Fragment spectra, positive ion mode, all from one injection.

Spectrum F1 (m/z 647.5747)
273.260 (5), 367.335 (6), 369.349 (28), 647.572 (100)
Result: Best ion formula, uncertain: C45H75O2+. Eluted at 10.5 min.

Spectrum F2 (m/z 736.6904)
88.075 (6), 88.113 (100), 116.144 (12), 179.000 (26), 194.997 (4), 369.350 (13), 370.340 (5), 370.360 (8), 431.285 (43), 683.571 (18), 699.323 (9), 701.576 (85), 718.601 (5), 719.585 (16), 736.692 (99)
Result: Small ions: 116.144 C7H18N+, 88.113 C5H14N+, 88.075 C4H10NO+. No confident formula. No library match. Eluted at 10.7 min.

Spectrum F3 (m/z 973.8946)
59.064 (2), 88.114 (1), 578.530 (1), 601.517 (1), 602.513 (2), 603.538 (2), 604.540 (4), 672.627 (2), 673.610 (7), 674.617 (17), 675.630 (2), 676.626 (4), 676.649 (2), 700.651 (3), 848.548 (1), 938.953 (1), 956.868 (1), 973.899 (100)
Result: Best ion formula, uncertain: C62H118NO6+. Class: Glycerolipids. What was isolated is the M+1 isotope of that ion. Eluted at 11.1 min.

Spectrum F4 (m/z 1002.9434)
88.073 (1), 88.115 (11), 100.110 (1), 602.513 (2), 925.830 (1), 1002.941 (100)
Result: Best ion formula, uncertain: C64H124NO6+. Eluted at 11.1 min.

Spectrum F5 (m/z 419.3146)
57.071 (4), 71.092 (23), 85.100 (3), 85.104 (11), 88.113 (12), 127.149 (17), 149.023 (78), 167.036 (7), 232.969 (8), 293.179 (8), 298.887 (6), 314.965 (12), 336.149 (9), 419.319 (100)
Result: Best ion formula, uncertain: C26H43O4+. The call may need more than this one scan. Eluted at 11.2 min.
Possible structures for C26H42O4 [M+H]+ (probability): Diisononyl phthalate, CC(C)CCCCCCOC(=O)c1ccccc1C(=O)OCCCCCCC(C)C, p=0.21 | 2-(16-methylheptadecoxycarbonyl)benzoic acid, CC(C)CCCCCCCCCCCCCCCOC(=O)c1ccccc1C(=O)O, p=0.03 | 2-octadecoxycarbonylbenzoic acid, CCCCCCCCCCCCCCCCCCOC(=O)c1ccccc1C(=O)O, p=0.03 | Octyl decyl phthalate, CCCCCCCCCCOC(=O)c1ccccc1C(=O)OCCCCCCCC, p=0.03 | not listed, p=0.70
Fragment ions: m/z 419.319 C26H43O4+ precursor | m/z 149.023 C8H5O3+ | m/z 127.149 C9H19+ | m/z 85.100 C6H13+ | m/z 57.071 C4H9+

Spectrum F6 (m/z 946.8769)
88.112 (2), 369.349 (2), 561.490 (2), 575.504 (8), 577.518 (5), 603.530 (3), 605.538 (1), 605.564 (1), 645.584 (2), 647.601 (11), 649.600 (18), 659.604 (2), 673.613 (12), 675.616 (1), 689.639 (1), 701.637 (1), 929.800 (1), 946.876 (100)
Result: Best ion formula, uncertain: C60H116NO6+. This scan alone may not settle the call. Eluted at 11.2 min.
Fragment ions: m/z 946.876 C60H116NO6+ precursor | m/z 673.613 C44H81O4+ | m/z 659.604 C43H79O4+ | m/z 647.601 C42H79O4+ | m/z 645.584 C42H77O4+ | m/z 577.518 C37H69O4+ | m/z 575.504 C37H67O4+ | m/z 561.490 C36H65O4+

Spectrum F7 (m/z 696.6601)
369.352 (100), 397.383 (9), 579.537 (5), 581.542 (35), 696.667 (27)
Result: A weak lead: CE 20:1, C47H82O2, [M+NH4]+. Eluted at 11.2 min.
Fragment ions: m/z 696.667 C47H86NO2+ precursor | m/z 397.383 C29H49+ | m/z 369.352 C27H45+

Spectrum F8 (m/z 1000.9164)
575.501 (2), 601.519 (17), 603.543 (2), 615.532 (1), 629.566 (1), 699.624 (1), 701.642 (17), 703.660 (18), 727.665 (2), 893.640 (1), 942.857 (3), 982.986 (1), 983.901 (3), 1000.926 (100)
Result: Best ion formula, uncertain: C64H122NO6+. Eluted at 11.5 min.
Fragment ions: m/z 1000.926 C64H122NO6+ precursor | m/z 983.901 C64H119O6+ (NH3 lost) | m/z 942.857 C60H112NO6+ (C4H10 lost) | m/z 727.665 C48H87O4+ | m/z 703.660 C46H87O4+ | m/z 701.642 C46H85O4+ | m/z 615.532 C40H71O4+ | m/z 601.519 C39H69O4+ | m/z 575.501 C37H67O4+

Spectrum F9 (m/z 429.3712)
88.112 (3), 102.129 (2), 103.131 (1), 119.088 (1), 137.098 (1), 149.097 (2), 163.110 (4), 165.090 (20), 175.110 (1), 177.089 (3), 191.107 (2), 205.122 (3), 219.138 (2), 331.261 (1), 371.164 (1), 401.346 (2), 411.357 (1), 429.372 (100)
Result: Ion formula C29H49O2+; adduct and structure open. Class: Prenol lipids. This scan alone may not settle the call. Eluted at 11.9 min.
Possible structures for C29H48O2 [M+H]+ (probability): Cc1c(C)c2c(c(C)c1O)C=CC(C)(CCCC(C)CCCC(C)CCCC(C)C)O2, p=0.24 | C=C(C)C(CCC(C)CCCC(C)C)CCC1(C)CCc2c(C)c(O)c(C)c(C)c2O1, p=0.04 | not listed, p=0.72
Fragment ions: m/z 429.372 C29H49O2+ precursor | m/z 331.261 C22H35O2+ (C7H14 lost) | m/z 219.138 C14H19O2+ | m/z 205.122 C13H17O2+ | m/z 191.107 C12H15O2+ | m/z 165.090 C10H13O2+ | m/z 149.097 C10H13O+

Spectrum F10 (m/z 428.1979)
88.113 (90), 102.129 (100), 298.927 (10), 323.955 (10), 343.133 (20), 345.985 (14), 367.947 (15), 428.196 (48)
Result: Small ions: 102.129 C6H16N+, 88.113 C5H14N+. Candidate ion formulas, none certain: C24H31NO4P+ 0.28; C26H26N3O3+ 0.12. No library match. Eluted at 12.5 min.

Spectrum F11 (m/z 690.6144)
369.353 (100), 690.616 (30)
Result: A weak lead: CE 20:4, C47H76O2, [M+NH4]+. Eluted at 14.0 min.
Fragment ions: m/z 690.616 C47H80NO2+ precursor | m/z 369.353 C27H45+

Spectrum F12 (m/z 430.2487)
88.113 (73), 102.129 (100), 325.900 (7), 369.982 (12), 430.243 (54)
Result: Small ions: 102.129 C6H16N+, 88.113 C5H14N+. Candidate ion formulas, none certain: C27H32N3O2+ 0.13. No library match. Eluted at 15.1 min.

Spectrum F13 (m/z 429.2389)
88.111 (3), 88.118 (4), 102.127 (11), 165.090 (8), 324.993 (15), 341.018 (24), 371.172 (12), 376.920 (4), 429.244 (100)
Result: Small ions: 102.127 C6H16N+, 88.111 C5H14N+. No confident formula. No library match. Eluted at 16.8 min.

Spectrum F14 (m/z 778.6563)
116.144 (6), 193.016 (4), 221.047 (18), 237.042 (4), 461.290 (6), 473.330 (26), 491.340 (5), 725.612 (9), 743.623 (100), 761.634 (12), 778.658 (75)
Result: Precursor loses NH3 to 761.634, H2O + NH3 to 743.623. Small ions: 116.144 C7H18N+. No confident formula. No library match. Eluted at 17.1 min.

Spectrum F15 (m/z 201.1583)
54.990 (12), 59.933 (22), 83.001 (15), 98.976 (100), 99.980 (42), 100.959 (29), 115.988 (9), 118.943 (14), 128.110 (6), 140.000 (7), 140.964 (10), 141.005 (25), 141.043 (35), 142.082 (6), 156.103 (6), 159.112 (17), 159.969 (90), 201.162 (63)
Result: Precursor loses C3H6 to 159.112. No confident formula. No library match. Eluted at 18.1 min.

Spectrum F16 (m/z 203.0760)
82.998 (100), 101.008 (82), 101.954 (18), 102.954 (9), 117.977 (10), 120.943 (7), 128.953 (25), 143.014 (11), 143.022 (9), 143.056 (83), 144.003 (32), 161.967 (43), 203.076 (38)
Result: Precursor loses C3H9N to 144.003, C2H4O2 to 143.056. No confident formula. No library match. Eluted at 18.1 min.

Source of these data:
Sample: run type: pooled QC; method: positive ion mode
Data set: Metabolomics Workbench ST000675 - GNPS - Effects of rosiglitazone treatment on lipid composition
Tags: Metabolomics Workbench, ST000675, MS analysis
